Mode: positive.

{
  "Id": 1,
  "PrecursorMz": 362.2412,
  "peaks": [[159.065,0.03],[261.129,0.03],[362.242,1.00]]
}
[M+Na]+ of C18H33N3O3, probably O=C1CCCCCNC(=O)CCCCCNC(=O)CCCCCN1. This ion alone may not settle the call. Retention time: 3.6 min.

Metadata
Study organism: Homo sapiens
Mass spectrometer: maXis
Health: no asthma
Material: child mattress dust
Data set: Mattress Dust
